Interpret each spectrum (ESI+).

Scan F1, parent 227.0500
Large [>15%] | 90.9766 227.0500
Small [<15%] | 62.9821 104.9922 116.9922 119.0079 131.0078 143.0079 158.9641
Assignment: Candidate ion formulas, none certain: C7H16O4PS+ (83% of fragment height). It comes off at 20 s.

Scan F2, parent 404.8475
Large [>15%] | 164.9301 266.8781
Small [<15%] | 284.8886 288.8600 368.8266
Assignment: Reads as inorganic or metal-containing ion. Confidence 0.80. It comes off at 20 s.

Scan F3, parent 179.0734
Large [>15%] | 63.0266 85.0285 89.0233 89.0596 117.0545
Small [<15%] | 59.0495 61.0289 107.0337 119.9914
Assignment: C7H15O3S+; most likely C7H15O3S as [M]+. No structure assigned. Likely class: Fatty Acyls. Confidence 0.88. It comes off at 17 s.
Possible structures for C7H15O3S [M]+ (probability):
(4-carboxy-3-hydroxybutyl)-dimethylsulfanium, C[S+](C)CCC(O)CC(=O)O: 26%
COC(=O)C(O)CC[S+](C)C (in silico): 12%
4-dimethylsulfonio-2-methoxybutyrate, COC(CC[S+](C)C)C(=O)O: 8%
something else: 54%
Annotated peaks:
117.0545: C5H9O3+ (C2H6S lost)
89.0596: C4H9O2+ (C3H6OS lost)
89.0233: C3H5O3+ (C4H10S lost)
85.0285: C4H5O2+ (C3H10OS lost)
63.0266: C2H7S+
61.0289: C2H5O2+
59.0495: C3H7O+

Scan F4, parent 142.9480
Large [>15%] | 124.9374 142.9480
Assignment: Ion formula probably CH5O2P2S+. Confidence 0.62. It comes off at 17 s.

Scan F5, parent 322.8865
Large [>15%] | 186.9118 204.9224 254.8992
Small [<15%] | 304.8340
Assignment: Reads as inorganic or metal-containing ion. Confidence 0.80. It comes off at 18 s.

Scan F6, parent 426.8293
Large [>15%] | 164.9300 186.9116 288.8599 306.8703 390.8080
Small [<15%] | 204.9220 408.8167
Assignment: Reads as inorganic or metal-containing ion. Confidence 0.80. It comes off at 21 s.

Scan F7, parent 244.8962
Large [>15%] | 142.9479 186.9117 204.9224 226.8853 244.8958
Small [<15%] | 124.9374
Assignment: Reads as inorganic or metal-containing ion. Confidence 0.80. It comes off at 21 s.

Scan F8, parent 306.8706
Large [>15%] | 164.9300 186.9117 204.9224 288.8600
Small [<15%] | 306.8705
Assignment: Reads as inorganic or metal-containing ion. Confidence 0.80. It comes off at 19 s.

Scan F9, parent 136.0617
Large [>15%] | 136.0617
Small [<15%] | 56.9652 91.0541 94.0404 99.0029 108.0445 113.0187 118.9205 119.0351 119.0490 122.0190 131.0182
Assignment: The ion is C5H6N5+. It comes off at 24 s.

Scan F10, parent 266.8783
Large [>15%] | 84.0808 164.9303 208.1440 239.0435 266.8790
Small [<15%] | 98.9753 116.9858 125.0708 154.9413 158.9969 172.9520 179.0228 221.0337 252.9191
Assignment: No annotation. It comes off at 22 s.

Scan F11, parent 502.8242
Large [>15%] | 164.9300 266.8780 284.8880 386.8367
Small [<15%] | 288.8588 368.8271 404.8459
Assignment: Reads as inorganic or metal-containing ion. Confidence 0.80. It comes off at 23 s.

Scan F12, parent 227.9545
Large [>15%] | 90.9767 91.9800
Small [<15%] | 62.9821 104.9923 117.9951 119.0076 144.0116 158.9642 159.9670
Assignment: Reads as inorganic or metal-containing ion. This scan alone may not settle the call. Confidence 0.78. It comes off at 18 s.

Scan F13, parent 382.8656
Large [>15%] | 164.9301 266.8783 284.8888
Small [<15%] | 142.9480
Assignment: Reads as inorganic or metal-containing ion. Confidence 0.80. It comes off at 23 s.

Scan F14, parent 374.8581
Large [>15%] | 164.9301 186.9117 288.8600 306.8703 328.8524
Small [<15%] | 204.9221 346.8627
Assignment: Reads as inorganic or metal-containing ion. Confidence 0.80. It comes off at 19 s.

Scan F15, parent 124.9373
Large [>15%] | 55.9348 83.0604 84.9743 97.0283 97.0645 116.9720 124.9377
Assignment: No annotation. It comes off at 22 s.

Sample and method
Source given for the study: environmental samples
Instrument: Q Exactive
Preparation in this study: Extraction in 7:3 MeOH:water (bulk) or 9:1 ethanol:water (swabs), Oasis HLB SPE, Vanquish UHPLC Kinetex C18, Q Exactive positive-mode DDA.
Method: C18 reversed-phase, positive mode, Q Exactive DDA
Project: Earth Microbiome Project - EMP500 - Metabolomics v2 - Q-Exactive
